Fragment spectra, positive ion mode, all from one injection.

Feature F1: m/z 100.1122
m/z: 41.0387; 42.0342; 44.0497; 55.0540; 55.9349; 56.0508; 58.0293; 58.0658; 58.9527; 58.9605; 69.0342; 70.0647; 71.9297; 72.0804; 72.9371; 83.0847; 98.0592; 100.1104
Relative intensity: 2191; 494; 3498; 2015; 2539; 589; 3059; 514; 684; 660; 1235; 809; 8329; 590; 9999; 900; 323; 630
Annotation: Mass differences fit C2H7N to 55.0540, C4H8 to 44.0497, C3H9N to 41.0387. Ion C6H14N+, likely [M+H]+ of C6H13N; structure open. Much of the strong signal is not assigned to this ion.

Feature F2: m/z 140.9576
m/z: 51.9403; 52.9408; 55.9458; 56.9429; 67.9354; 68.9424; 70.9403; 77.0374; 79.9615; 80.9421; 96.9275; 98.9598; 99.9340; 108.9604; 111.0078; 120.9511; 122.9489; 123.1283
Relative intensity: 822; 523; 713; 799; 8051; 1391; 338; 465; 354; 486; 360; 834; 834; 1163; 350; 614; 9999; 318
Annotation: Likely inorganic or metal-containing ion.

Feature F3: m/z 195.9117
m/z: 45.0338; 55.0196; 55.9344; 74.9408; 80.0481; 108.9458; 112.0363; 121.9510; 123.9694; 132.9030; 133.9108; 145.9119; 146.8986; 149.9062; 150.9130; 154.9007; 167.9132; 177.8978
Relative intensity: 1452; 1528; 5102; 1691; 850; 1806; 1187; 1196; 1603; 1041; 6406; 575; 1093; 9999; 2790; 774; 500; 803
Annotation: Likely inorganic or metal-containing ion.

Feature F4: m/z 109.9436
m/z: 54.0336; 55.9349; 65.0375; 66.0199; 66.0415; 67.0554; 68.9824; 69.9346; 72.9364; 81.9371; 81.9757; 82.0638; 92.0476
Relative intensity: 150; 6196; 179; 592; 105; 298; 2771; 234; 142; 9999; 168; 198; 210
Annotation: Likely inorganic or metal-containing ion.

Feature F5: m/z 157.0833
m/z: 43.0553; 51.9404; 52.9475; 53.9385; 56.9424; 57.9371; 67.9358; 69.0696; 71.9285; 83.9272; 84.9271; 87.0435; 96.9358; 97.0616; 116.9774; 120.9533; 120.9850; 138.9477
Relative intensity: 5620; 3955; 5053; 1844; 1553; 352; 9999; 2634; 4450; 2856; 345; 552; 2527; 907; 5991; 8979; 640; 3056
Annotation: Likely inorganic or metal-containing ion. This scan alone may not settle the call.

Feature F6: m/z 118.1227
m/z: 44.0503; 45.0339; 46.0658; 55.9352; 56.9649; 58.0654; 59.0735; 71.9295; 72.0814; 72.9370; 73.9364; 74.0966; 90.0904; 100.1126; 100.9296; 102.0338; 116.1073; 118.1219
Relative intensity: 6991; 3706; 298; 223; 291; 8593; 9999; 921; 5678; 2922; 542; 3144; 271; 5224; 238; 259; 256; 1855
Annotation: Mass differences fit H2O to 100.1126, C2H6O to 72.0814. Fragment formulas: 72.0814 C4H10N+, 58.0654 C3H8N+, 44.0503 C2H6N+. Likely N,N-Diethylethanolamine, CCN(CC)CCO (C6H15NO, [M+H]+). Class: Organonitrogen compounds.
Chance of each structure for C6H15NO [M+H]+: 0.79 N,N-Diethylethanolamine, CCN(CC)CCO | 0.21 something else

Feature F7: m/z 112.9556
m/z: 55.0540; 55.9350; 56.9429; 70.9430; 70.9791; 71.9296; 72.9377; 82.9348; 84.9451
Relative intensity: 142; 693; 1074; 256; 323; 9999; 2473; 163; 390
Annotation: Likely inorganic or metal-containing ion.

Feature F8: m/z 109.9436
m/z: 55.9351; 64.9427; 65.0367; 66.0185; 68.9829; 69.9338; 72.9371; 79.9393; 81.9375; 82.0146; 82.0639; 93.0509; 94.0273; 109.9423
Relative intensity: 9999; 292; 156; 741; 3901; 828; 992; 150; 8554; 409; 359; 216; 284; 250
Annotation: Likely inorganic or metal-containing ion.

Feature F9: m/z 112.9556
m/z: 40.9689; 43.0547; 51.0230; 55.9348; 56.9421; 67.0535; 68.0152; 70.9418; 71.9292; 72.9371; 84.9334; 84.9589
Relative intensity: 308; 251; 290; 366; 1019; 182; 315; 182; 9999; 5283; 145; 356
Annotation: Likely inorganic or metal-containing ion.

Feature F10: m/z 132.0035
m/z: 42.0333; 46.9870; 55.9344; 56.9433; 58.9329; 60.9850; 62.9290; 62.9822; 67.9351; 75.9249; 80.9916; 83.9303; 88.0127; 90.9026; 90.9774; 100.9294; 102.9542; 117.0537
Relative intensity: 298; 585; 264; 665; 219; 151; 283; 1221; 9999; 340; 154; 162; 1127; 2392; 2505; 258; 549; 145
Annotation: Likely inorganic or metal-containing ion.

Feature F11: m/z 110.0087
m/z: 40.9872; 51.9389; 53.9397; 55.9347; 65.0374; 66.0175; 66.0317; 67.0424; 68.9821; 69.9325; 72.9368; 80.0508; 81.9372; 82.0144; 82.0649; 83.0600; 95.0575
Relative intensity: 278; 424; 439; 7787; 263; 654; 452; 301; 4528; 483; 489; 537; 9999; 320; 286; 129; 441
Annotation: Likely inorganic or metal-containing ion.

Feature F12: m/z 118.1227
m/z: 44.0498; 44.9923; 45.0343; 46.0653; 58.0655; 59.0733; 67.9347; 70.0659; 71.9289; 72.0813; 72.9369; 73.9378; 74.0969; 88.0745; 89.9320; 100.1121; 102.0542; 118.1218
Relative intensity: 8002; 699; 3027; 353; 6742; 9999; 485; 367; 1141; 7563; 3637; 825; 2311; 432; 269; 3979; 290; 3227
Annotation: Mass differences fit H2O to 100.1121, C2H6O to 72.0813. Peaks explained: 72.0813 C4H10N+, 44.0498 C2H6N+. Likely N,N-Diethylethanolamine, CCN(CC)CCO (C6H15NO, [M+H]+). Class: Organonitrogen compounds.
Chance of each structure for C6H15NO [M+H]+: 0.79 N,N-Diethylethanolamine, CCN(CC)CCO | 0.21 something else

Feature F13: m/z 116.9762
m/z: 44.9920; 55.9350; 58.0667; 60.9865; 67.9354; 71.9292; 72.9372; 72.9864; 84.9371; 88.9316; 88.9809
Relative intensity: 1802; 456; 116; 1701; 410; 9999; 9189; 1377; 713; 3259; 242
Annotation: Likely inorganic or metal-containing ion.

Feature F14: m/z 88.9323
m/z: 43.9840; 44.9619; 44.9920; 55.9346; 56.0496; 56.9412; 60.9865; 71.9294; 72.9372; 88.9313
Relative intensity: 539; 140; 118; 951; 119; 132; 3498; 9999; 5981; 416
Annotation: Likely inorganic or metal-containing ion.

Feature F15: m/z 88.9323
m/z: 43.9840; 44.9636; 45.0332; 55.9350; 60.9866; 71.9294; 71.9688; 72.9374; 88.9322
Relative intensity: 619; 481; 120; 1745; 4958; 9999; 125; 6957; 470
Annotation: Likely inorganic or metal-containing ion.

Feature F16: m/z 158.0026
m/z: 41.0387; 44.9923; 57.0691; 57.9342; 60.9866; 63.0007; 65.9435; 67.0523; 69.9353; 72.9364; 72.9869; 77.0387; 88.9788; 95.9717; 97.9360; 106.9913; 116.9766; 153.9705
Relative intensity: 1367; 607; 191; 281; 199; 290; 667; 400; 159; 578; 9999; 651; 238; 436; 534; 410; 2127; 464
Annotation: Likely inorganic or metal-containing ion.

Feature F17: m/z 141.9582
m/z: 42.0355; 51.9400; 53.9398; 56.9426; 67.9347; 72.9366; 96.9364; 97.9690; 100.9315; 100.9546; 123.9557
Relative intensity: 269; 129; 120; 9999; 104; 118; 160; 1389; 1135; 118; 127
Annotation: Likely inorganic or metal-containing ion.

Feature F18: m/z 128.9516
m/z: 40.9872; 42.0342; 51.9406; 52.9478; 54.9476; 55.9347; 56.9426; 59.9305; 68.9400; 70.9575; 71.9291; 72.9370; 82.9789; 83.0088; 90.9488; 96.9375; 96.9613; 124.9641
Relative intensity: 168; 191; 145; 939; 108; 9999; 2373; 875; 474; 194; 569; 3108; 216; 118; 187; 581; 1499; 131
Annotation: Likely inorganic or metal-containing ion.

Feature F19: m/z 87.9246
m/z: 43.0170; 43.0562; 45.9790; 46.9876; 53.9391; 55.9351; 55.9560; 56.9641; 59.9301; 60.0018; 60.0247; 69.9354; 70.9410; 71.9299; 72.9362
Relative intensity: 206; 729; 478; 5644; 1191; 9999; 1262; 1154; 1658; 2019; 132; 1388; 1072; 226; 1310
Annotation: Likely inorganic or metal-containing ion.

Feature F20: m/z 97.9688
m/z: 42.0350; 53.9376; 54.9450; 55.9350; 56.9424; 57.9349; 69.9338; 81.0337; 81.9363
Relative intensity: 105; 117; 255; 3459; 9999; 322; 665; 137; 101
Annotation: Likely inorganic or metal-containing ion.

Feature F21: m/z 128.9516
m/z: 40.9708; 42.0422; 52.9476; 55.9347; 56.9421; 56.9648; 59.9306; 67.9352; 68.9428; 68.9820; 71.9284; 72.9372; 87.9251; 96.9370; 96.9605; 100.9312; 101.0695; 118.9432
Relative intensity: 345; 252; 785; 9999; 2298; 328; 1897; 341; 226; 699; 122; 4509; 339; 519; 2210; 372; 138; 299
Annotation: Likely inorganic or metal-containing ion.

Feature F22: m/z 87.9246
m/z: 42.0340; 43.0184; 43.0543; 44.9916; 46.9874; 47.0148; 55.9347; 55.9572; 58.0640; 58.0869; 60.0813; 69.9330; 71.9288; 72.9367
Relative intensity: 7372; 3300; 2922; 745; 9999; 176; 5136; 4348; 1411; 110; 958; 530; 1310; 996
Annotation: Likely inorganic or metal-containing ion.

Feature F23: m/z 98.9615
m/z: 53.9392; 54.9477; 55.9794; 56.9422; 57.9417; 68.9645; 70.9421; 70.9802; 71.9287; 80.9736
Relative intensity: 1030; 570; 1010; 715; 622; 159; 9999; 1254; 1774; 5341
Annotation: Likely inorganic or metal-containing ion.

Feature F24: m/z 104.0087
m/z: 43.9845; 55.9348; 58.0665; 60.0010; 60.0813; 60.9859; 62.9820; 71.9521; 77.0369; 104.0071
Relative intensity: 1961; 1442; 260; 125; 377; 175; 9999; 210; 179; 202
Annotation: Likely inorganic or metal-containing ion.

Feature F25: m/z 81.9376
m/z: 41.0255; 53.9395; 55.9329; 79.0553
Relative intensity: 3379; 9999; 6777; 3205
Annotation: Likely inorganic or metal-containing ion.

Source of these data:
Organism or sample type: Homo sapiens
Instrument: 6545 Q-TOF LC/MS
Data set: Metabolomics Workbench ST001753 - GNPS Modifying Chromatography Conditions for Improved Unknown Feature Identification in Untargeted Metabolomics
Tags: GNPS
MassIVE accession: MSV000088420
